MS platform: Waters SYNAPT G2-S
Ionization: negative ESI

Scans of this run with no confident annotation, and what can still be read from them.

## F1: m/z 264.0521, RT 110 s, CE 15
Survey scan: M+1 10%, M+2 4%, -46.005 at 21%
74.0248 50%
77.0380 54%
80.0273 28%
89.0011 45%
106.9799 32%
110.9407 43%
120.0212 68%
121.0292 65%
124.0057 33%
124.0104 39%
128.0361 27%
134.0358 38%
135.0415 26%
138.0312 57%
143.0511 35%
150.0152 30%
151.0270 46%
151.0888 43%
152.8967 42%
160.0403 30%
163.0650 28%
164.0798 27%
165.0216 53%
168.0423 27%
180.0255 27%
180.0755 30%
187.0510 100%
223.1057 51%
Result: Ion formula probably C12H10NO6-. A better scan would help confirm this. Much of the strong signal is not assigned to this ion.

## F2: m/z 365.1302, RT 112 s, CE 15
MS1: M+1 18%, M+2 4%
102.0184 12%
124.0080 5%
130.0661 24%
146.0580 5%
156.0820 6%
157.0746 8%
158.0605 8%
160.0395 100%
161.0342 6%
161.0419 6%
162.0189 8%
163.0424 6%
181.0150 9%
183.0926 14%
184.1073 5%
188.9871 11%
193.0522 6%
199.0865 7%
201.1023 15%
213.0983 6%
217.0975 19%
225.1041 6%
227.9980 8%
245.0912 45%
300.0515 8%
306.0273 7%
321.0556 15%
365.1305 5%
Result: Unassigned.

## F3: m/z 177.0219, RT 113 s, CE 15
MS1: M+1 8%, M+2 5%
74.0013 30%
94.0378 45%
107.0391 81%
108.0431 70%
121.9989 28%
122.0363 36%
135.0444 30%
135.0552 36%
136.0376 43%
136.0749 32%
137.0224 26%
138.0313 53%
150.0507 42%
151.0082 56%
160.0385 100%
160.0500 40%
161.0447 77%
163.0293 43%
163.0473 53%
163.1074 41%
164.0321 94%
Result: Ion formula probably C6H7O6-. What was isolated is the M+2 isotope of that ion.

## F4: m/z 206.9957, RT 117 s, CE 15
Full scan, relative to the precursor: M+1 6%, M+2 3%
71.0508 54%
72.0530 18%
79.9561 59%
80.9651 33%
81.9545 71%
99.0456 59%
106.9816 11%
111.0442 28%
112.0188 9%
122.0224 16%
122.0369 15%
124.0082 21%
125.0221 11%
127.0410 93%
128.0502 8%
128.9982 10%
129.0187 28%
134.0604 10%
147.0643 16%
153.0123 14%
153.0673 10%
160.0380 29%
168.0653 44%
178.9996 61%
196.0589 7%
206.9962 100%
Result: Fragments: 127.0410 C6H7O3-, 99.0456 C5H7O2-. Likely formula C6H8O6S ([M-H]-, ion C6H7O6S-). (p = 0.80)

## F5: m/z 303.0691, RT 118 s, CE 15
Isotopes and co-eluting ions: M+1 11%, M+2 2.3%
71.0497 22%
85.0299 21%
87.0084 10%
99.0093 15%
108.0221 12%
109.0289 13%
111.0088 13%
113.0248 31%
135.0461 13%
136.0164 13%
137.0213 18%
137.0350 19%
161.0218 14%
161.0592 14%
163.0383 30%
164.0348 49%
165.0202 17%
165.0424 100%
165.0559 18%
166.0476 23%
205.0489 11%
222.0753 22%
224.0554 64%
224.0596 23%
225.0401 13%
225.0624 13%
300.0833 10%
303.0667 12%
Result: Ion formula probably C12H15O9-. A better scan would help confirm this.

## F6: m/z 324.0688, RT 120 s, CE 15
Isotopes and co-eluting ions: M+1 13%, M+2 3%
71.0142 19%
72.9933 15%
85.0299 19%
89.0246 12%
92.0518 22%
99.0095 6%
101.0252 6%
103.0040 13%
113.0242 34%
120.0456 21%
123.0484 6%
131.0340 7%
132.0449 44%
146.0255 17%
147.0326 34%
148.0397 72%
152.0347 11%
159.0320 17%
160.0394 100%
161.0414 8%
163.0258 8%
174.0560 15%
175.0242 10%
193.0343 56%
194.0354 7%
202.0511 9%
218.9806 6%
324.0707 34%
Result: Formula candidates: C15H12F2NO5- (97% of fragment height). If right, neutral C15H13F2NO5, [M-H]-. Assuming C15H12F2NO5-: assigned ions: 160.0394 C9H6NO2-, 148.0397 C8H6NO2-, 132.0449 C8H6NO-, 113.0242 C5H5O3-, 85.0299 C4H5O2-, 71.0142 C3H3O2-.

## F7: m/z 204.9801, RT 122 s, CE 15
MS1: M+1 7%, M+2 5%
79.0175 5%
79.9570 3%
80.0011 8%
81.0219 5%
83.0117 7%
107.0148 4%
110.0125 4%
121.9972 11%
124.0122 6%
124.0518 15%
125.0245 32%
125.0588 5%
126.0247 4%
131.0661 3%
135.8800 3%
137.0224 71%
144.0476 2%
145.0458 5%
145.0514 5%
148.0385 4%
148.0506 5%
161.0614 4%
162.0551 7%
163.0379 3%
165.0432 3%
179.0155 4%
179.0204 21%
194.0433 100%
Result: Losses from the precursor: SO3 to 125.0245. Ion formula probably C6H5O6S-. A better scan would help confirm this. Much of the strong signal is not assigned to this ion.

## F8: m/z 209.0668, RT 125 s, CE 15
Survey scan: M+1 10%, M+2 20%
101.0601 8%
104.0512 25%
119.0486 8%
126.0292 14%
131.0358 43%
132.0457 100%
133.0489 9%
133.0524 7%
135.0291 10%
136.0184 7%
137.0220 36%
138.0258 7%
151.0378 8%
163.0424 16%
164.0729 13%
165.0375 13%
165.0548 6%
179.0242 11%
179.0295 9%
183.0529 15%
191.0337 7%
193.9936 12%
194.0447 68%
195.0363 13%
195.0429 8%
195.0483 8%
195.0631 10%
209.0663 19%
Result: Formula candidates: C8H9N4O3- (56% of fragment height).

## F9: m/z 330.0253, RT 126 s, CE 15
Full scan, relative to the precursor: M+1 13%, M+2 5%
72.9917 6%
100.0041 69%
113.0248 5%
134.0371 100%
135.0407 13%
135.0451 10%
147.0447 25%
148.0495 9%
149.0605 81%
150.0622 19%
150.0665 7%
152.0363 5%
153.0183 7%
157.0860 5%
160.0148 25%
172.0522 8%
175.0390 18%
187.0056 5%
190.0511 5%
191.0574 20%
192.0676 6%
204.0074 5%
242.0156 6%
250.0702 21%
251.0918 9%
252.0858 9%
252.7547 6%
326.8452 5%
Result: Losses from the precursor: SO3 to 250.0702.

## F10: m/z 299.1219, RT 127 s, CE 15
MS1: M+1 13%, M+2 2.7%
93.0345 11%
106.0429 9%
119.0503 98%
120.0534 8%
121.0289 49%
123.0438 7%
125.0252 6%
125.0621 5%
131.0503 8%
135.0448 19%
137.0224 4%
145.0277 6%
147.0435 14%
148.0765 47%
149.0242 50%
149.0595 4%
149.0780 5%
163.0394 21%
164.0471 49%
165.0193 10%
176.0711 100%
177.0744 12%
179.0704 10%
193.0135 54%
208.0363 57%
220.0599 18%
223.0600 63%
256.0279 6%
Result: Likely formula C13H20N2O6 ([M-H]-, ion C13H19N2O6-). Likely class: Carboxylic acids and derivatives. A better scan would help confirm this. (p = 0.82)

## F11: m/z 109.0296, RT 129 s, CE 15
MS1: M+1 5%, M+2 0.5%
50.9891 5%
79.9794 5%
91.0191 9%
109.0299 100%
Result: Losses from the precursor: H2O to 91.0191. Composition C6H5O2-; not identified further. Possibly formed in the source.

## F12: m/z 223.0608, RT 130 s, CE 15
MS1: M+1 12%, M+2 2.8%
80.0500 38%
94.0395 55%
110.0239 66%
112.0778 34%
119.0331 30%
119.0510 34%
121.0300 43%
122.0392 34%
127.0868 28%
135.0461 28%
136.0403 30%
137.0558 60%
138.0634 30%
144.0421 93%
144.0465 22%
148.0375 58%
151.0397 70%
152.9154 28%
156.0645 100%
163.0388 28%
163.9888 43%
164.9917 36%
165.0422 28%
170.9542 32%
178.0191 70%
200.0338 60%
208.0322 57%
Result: Losses from the precursor: C3H9N to 163.9888, C2H4O2 to 163.0388.

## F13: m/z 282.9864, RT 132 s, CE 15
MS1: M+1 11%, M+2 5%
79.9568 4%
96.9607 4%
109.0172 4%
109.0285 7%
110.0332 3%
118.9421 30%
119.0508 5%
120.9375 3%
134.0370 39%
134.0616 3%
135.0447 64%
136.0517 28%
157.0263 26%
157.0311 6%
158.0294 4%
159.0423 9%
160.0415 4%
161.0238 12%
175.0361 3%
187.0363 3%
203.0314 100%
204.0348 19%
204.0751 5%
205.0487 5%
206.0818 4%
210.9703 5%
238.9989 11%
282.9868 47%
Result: Losses from the precursor: SO3 to 203.0314. Likely formula C9H10O7S ([M+Na-2H]-, ion C9H8NaO7S-). This ion alone may not settle the call. (p = 0.78)

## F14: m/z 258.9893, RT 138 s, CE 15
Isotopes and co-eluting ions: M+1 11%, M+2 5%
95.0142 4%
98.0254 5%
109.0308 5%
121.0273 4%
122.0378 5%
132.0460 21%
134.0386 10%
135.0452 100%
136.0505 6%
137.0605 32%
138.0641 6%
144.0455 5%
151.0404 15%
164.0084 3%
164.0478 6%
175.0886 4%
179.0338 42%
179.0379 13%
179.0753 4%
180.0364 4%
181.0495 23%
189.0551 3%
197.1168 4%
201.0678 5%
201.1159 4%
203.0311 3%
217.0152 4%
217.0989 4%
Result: Losses from the precursor: SO3 to 179.0338. Assigned ions: 179.0338 C9H7O4-, 151.0404 C8H7O3-, 135.0452 C8H7O2-. Ion formula probably C9H7O7S-. (p = 0.51)

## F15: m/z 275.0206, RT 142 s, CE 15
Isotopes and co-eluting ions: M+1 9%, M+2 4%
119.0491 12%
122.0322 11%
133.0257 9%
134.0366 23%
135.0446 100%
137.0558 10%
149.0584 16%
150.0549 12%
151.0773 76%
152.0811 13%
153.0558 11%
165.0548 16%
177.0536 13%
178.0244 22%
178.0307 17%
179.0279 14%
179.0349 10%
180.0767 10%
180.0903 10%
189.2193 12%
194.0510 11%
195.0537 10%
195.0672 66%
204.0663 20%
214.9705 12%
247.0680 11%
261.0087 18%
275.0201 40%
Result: Likely formula C10H12O7S ([M-H]-, ion C10H11O7S-). A better scan would help confirm this. (p = 0.70)

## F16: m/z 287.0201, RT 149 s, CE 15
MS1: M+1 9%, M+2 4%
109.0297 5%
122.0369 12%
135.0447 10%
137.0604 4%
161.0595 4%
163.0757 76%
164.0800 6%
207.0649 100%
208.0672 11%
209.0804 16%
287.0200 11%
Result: Losses from the precursor: SO3 to 207.0649. Peaks explained: 207.0649 C11H11O4-, 163.0757 C10H11O2-. Likely formula C11H12O7S ([M-H]-, ion C11H11O7S-). (p = 0.84).
Structure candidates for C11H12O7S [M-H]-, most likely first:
O=C1CCC(Cc2ccc(O)c(OS(=O)(=O)O)c2)O1, p=0.06
O=C1CCC(Cc2ccc(OS(=O)(=O)O)c(O)c2)O1, p=0.05
something else, p=0.89

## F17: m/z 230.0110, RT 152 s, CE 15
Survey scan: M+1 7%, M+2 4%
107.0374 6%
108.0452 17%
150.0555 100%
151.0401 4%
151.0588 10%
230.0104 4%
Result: Losses from the precursor: SO3 to 150.0555. Likely formula C8H9NO5S ([M-H]-, ion C8H8NO5S-). A better scan would help confirm this. (p = 0.92).
Structure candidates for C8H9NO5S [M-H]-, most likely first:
Paracetamol sulfate, CC(=O)Nc1ccc(OS(=O)(=O)O)cc1, p=0.29
2-Hydroxyacetanilide sulfate, CC(=O)Nc1ccccc1OS(=O)(=O)O, p=0.03
something else, p=0.68

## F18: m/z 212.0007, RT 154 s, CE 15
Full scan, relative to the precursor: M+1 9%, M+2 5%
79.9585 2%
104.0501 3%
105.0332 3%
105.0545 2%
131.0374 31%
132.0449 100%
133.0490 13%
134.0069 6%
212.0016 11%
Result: Losses from the precursor: SO3 to 132.0449. Peaks explained: 134.0069 C7H4NS-, 132.0449 C8H6NO-. Tentatively Indoxyl sulfate, O=S(=O)(O)Oc1c[nH]c2ccccc12 (C8H7NO4S, [M-H]-). (p = 0.56).
Structure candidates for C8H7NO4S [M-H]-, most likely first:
Indoxyl sulfate, O=S(=O)(O)Oc1c[nH]c2ccccc12, p=0.56
something else, p=0.44

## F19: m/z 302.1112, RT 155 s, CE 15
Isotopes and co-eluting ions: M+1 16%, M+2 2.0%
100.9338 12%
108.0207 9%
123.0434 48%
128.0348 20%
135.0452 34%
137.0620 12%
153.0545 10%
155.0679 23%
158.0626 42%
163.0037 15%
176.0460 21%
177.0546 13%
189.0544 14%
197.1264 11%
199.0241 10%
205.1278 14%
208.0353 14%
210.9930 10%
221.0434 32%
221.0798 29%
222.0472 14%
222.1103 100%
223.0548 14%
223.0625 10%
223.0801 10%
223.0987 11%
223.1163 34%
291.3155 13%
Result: Unassigned.
